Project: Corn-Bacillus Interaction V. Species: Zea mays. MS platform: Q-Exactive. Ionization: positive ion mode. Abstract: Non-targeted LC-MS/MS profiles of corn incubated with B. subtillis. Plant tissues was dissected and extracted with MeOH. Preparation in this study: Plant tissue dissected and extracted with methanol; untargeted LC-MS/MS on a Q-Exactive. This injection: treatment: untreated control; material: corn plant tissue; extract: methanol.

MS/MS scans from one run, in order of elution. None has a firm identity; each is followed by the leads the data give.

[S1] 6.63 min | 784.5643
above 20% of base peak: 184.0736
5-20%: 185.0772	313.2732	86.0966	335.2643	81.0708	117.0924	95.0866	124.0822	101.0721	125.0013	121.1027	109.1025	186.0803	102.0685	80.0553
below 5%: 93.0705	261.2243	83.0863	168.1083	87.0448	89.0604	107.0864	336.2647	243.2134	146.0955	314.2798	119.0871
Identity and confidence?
Fragments with one fitting formula: 101.0721 C4H9N2O+, 95.0866 C7H11+, 86.0966 C5H12N+, 81.0708 C6H9+. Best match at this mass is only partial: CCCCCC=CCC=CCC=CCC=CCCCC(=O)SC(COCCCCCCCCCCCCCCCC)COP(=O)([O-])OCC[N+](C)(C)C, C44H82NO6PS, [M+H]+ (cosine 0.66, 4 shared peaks).

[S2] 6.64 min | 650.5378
above 20% of base peak: 81.0701 [C6H9+]	337.2735 [C21H37O3+]	95.0856 [C7H11+]	582.4852	109.1012 [C8H13+]	615.4995 [C39H67O5+ (H2O + NH3 lost)]	353.2690 [C21H37O4+]	583.4877	93.0702 [C7H9+]	121.1012 [C9H13+]	261.2217 [C18H29O+]	107.0855 [C8H11+]	338.2766	616.5037 [C39H68O5+•]	135.1168 [C10H15+]	147.1170 [C11H15+]	83.0857 [C6H11+]	279.2328 [C18H31O2+]	149.1328 [C11H17+]	243.2154	133.1014 [C10H13+]
5-20%: 97.1022 [C7H13+]	119.0869	79.0551 [C6H7+]	123.1180 [C9H15+]	227.1315 [C15H17NO+•]	105.0710 [C8H9+]	161.1348
What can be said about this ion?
Tentative composition C39H72NO6+. This spectrum alone may not be enough to confirm it. (p = 0.67)

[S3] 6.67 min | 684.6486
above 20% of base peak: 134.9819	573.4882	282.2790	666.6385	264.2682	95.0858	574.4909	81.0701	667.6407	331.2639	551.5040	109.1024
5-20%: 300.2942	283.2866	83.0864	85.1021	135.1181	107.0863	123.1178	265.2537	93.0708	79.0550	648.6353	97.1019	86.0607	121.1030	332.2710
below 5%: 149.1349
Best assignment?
Ion formula C42H86NO5+; adduct and structure open.

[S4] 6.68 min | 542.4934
above 20% of base peak: 262.2528 [C18H32N+]	263.2563
5-20%: 280.2631 [C18H34NO+]	94.0652 [C6H8N+]	250.2529 [C17H32N+]
below 5%: 542.4930 [precursor]	81.0701	93.0700	95.0856	119.0856	121.1012	281.2666	105.0700	79.0544	91.0543	133.1013	109.1013	96.0809	107.0856	82.0653	135.1168	524.4832	245.2262	251.2558	264.2609	83.0856	122.0962	123.1168
Annotation?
A weak lead: Cer 36:4;O2, C36H65NO3, [M+H-H2O]+. (p = 0.62)

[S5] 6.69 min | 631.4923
above 20% of base peak: 631.4905 [precursor]
5-20%: 375.2501 [C21H36NaO4+]	319.2243 [C18H32NaO3+]
below 5%: 313.2738 [C19H37O3+]	81.0701 [C6H9+]	95.0865 [C7H11+]	301.2183 [C20H29O2+]	349.2414	376.2610	109.1022 [C8H13+]	320.2306	249.1492 [C15H21O3+]	337.2776	93.0707 [C7H9+]	121.1023 [C9H13+]	135.1184	105.0705 [C8H9+]	350.2472	133.1024	335.2599 [C21H35O3+]	85.1022 [C6H13+]	119.0864 [C9H11+]	183.8307	99.0809 [C6H11O+]
What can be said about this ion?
Tentative composition C37H68NaO6+.

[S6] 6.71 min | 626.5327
above 20% of base peak: 313.2734 [C19H37O3+]	335.2581 [C21H35O3+]	261.2214 [C18H29O+]	95.0856 [C7H11+]	81.0701 [C6H9+]	109.1012 [C8H13+]	121.1027	243.2147	85.1022 [C6H13+]	93.0708 [C7H9+]	149.1344
5-20%: 107.0868	83.0866 [C6H11+]	336.2664	135.1187	573.4984	173.1194 [C12H15N+•]	227.1667 [C16H21N+•]	314.2808	147.1188	97.1022 [C7H13+]	79.0548 [C6H7+]	277.2188	133.1028	123.1176 [C9H15+]	265.2538 [C18H33O+]	173.1325 [C13H17+]	195.1403
Annotation?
Tentative composition C37H72NO6+.

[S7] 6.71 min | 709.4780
above 20% of base peak: 134.9818 [CH5NaO4P+]	597.4857	598.4891	709.4784 [precursor]
5-20%: 95.0856 [C7H11+]	81.0701 [C6H9+]	575.5037	599.4981 [C37H68NaO4+ (CH3O4P lost)]	109.1013 [C8H13+]	576.5071
below 5%: 83.0857 [C6H11+]	453.2370 [C22H39NaO6P+]	123.1168 [C9H15+]	93.0700	85.1013	97.1013	107.0856	121.1013	79.0544	133.1014	119.0853	91.0542	137.1323	135.1168	429.2390	447.3454	454.2399	105.0699
Identity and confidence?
Ion C38H71NaO8P+, likely [M+Na]+ of C38H71O8P; structure open. Likely class: Glycerophospholipids. (p = 0.93).
Ranked candidates for C38H71O8P [M+Na]+: CCCCCC=CCC=CCCCCCCCC(=O)OC(COC(=O)CCCCCCCCCCCCCCC)COP(=O)(O)OC, p=0.30 | CCCC=CCC=CCCCCCCCC(=O)OC(COC(=O)CCCCCCCCCCCCCCCCC)COP(=O)(O)OC, p=0.07 | something else, p=0.63

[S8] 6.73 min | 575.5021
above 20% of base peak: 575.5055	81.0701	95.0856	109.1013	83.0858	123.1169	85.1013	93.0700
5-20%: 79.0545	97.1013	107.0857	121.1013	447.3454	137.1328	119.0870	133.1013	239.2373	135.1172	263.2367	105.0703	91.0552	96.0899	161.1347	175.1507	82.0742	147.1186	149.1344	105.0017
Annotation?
Ranked ion formulas (unconfirmed): C37H67O4+ (score 0.78, explains 96%). Top candidate: [M+H]+ of C37H66O4. If C37H67O4+: fragments: 447.3454 C28H47O4+, 263.2367 C18H31O+, 239.2373 C16H31O+, 137.1328 C10H17+, 135.1172 C10H15+, 133.1013 C10H13+, 123.1169 C9H15+, 121.1013 C9H13+, 109.1013 C8H13+, 107.0857 C8H11+, 105.0703 C8H9+, 97.1013 C7H13+, 95.0856 C7H11+, 93.0700 C7H9+, 91.0552 C7H7+, 85.1013 C6H13+, 83.0858 C6H11+, 81.0701 C6H9+, 79.0545 C6H7+.

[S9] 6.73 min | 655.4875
above 20% of base peak: 655.4914 [precursor]
5-20%: 319.2242 [C18H32NaO3+]	375.2507	317.2081 [C18H30NaO3+]
below 5%: 95.0865 [C7H11+]	109.1025	377.2725	81.0707 [C6H9+]	320.2301	83.0860 [C6H11+]	339.2937	373.2414	376.2580	301.2177 [C20H29O2+]	93.0708 [C7H9+]	282.2816	89.0607	107.0868	117.0925	95.0810	121.1021 [C9H13+]	123.1169 [C9H15+]	318.2155	135.1176 [C10H15+]	265.2563	264.2706	85.1019 [C6H13+]	97.1022 [C7H13+]
Identity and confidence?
Ion C39H68NaO6+, likely [M+Na]+ of C39H68O6; structure open. (p = 0.82)

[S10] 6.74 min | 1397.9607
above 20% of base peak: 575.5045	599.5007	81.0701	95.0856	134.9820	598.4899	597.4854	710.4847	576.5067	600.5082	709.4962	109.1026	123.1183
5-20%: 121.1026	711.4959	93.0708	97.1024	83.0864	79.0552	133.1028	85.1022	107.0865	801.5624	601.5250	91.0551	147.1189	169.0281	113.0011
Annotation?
Fragments with one fitting formula: 107.0865 C8H11+, 95.0856 C7H11+, 93.0708 C7H9+, 91.0551 C7H7+, 85.1022 C6H13+, 83.0864 C6H11+, 81.0701 C6H9+, 79.0552 C6H7+.

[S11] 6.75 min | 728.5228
above 20% of base peak: 599.5042 [C39H67O4+ (CH8NO4P lost)]	81.0701 [C6H9+]	600.5076 [C35H71NO4P+ (C5H4O4 lost)]	95.0856 [C7H11+]	601.5171 [C39H69O4+ (CH6NO4P lost)]	109.1013 [C8H13+]	575.5040 [C37H67O4+ (C3H8NO4P lost)]
5-20%: 93.0700 [C7H9+]	169.0263 [C4H10O5P+]	121.1013 [C9H13+]	123.1170 [C9H15+]	107.0857 [C8H11+]	79.0545 [C6H7+]	263.2369 [C18H31O+]	133.1014 [C10H13+]	83.0857 [C6H11+]	135.1169 [C10H15+]	91.0543 [C7H7+]	97.1014 [C7H13+]	119.0857 [C9H11+]	112.9999 [CH6O4P+]	137.1326 [C10H17+]	161.1326 [C12H17+]	105.0700 [C8H9+]	175.1484 [C13H19+]	337.2739 [C21H37O3+]	447.3484 [C28H47O4+]	147.1169 [C11H15+]
Identity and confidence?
Tentative composition C40H75NO8P+. (p = 0.85)

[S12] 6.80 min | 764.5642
above 20% of base peak: 764.5656 [precursor]
5-20%: 575.5041	576.5192 [C33H70NO6+ (C9H9NaO3 lost)]	95.0865 [C7H11+]	134.9835
below 5%: 117.0924	81.0708 [C6H9+]	482.3168	653.4800	102.0682	109.1021 [C8H13+]	101.0721	348.2921 [C22H38NO2+]	134.9743	93.0705 [C7H9+]	363.2978	83.0861 [C6H11+]	485.3281	121.1024 [C9H13+]	651.5487	507.4219	160.8676
What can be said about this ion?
Likely the lipid HexCer 36:2;O3 (C42H79NO9, [M+Na]+). A better scan would help confirm this. (p = 0.75)

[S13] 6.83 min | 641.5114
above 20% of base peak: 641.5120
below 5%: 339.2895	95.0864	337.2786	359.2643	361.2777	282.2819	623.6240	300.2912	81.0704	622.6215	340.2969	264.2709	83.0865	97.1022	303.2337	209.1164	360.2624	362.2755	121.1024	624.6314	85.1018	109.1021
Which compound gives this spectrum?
Tentative composition C39H70NaO5+. A better scan would help confirm this.

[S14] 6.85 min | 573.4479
above 20% of base peak: 573.4488 [precursor]	95.0856 [C7H11+]
5-20%: 81.0701 [C6H9+]	317.2087 [C18H30NaO3+]	109.1012 [C8H13+]	83.0857 [C6H11+]	85.1013 [C6H13+]	93.0699 [C7H9+]	123.1172 [C9H15+]
below 5%: 107.0857 [C8H11+]	318.2133	97.1012 [C7H13+]	121.1012 [C9H13+]	79.0551 [C6H7+]	119.0870	239.2403	133.1029	263.2415	447.3570	135.1186	91.0551 [C7H7+]	137.1342	105.0706 [C8H9+]	161.1339	151.1504	111.1180	262.2561	317.1753
Identity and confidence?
Tentative composition C34H62NaO5+.

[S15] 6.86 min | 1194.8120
above 20% of base peak: 219.1746 [C15H23O+ from *Cc1cc(C(C)(C)C)c(O)c(C(C)(C)C)c1]	563.2276	163.1118 [C11H15O+]	619.2908	259.1692 [C17H23O2+]	675.3531 [C40H51O9+]	731.4162 [C44H59O9+]	729.2924 [C41H45O12+]	564.2332
5-20%: 107.0492 [C7H7O+ hydroxybenzyl]	260.1722	602.5128	676.3559	220.1779	415.1746 [C23H27O7+]	149.0599 [C9H9O2+]	730.2897 [C40H44NO12+]	205.1225 [C13H17O2+]	620.2971	732.4225	83.0493 [C5H7O+]	785.3575 [C45H53O12+]	787.4841	203.1099	576.5079	603.5319
below 5%: 471.2478	203.1465
Identity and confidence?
Likely Antioxidant 1010, CC(C)(C)c1cc(CCC(=O)OCC(COC(=O)CCc2cc(C(C)(C)C)c(O)c(C(C)(C)C)c2)(COC(=O)CCc2cc(C(C)(C)C)c(O)c(C(C)(C)C)c2)COC(=O)CCc2cc(C(C)(C)C)c(O)c(C(C)(C)C)c2)cc(C(C)(C)C)c1O (C73H108O12, [M+NH4]+). (p = 0.82).
Ranked candidates for C73H108O12 [M+NH4]+: Antioxidant 1010, CC(C)(C)c1cc(CCC(=O)OCC(COC(=O)CCc2cc(C(C)(C)C)c(O)c(C(C)(C)C)c2)(COC(=O)CCc2cc(C(C)(C)C)c(O)c(C(C)(C)C)c2)COC(=O)CCc2cc(C(C)(C)C)c(O)c(C(C)(C)C)c2)cc(C(C)(C)C)c1O, p=0.82 | something else, p=0.18

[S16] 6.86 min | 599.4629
above 20% of base peak: 599.4626 [precursor]
5-20%: 317.2086 [C18H30NaO3+]	81.0701 [C6H9+]	95.0856 [C7H11+]	109.1013 [C8H13+]	318.2113
below 5%: 93.0699 [C7H9+]	121.1013 [C9H13+]	83.0857 [C6H11+]	107.0856 [C8H11+]	135.1168 [C10H15+]	79.0545 [C6H7+]	133.1011 [C10H13+]	263.2362	97.1012 [C7H13+]	123.1168 [C9H15+]	149.1345	161.1324 [C12H17+]	447.3457	91.0542 [C7H7+]	105.0698 [C8H9+]	119.0870	147.1186	137.1342	175.1504	195.1404	293.2146	245.2299
Identity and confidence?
Ion C36H64NaO5+, likely [M+Na]+ of C36H64O5; structure open. Another ion of the same compound would help confirm this. (p = 0.84)

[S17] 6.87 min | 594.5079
above 20% of base peak: 295.2261 [C18H31O3+]	277.2160 [C18H29O2+]	296.2301	81.0701 [C6H9+]	95.0856 [C7H11+]
5-20%: 93.0699 [C7H9+]	278.2193	135.1171 [C10H15+]	121.1013 [C9H13+]	109.1023 [C8H13+]	189.1144 [C12H15NO+•]	125.0978	97.1022 [C7H13+]	133.1027	107.0865 [C8H11+]	79.0551 [C6H7+]	151.1137	137.0979	447.3571	147.1189	139.1135	83.0863 [C6H11+]	310.3156	161.1345	99.0812 [C6H11O+]
below 5%: 195.1402	277.1887	105.0707 [C8H9+]
What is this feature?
Ion C36H68NO5+, likely [M+NH4]+ of C36H64O5; structure open. (p = 0.89)

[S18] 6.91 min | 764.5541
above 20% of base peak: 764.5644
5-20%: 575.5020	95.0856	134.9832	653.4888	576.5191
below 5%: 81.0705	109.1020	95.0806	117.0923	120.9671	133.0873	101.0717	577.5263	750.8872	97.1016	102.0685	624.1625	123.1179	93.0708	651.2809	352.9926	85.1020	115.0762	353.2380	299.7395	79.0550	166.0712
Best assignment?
Fragments with one fitting formula: 123.1179 C9H15+, 115.0762 C6H11O2+, 109.1020 C8H13+, 101.0717 C4H9N2O+, 97.1016 C7H13+, 95.0856 C7H11+, 93.0708 C7H9+, 85.1020 C6H13+, 81.0705 C6H9+, 79.0550 C6H7+.

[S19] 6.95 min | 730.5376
above 20% of base peak: 575.5036 [C37H67O4+ (C3H10NO4P lost)]	601.5168 [C39H69O4+ (CH8NO4P lost)]	95.0856 [C7H11+]	81.0701 [C6H9+]	600.5071	576.5071	602.5216	156.9639	169.0262 [C4H10O5P+]	109.1012 [C8H13+]	475.2199
5-20%: 83.0857 [C6H11+]	603.5319 [C39H71O4+ (CH6NO4P lost)]	301.2107	93.0700 [C7H9+]	121.1012 [C9H13+]	123.1169 [C9H15+]	453.2380	325.2111	107.0856 [C8H11+]	79.0545 [C6H7+]	451.2198	97.1013 [C7H13+]	135.1170 [C10H15+]	263.2368 [C18H31O+]	196.9949	577.5114	85.1014 [C6H13+]
Best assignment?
Tentative composition C40H77NO8P+. A better scan would help confirm this. (p = 0.81)

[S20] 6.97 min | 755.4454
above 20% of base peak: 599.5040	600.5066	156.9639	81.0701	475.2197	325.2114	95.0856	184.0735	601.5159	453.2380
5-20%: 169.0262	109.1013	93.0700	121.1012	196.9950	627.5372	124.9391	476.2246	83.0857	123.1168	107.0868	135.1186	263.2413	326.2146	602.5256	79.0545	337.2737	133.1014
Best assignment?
Fragments with one fitting formula: 133.1014 C10H13+, 123.1168 C9H15+, 121.1012 C9H13+, 109.1013 C8H13+, 95.0856 C7H11+, 93.0700 C7H9+, 83.0857 C6H11+, 81.0701 C6H9+, 79.0545 C6H7+.
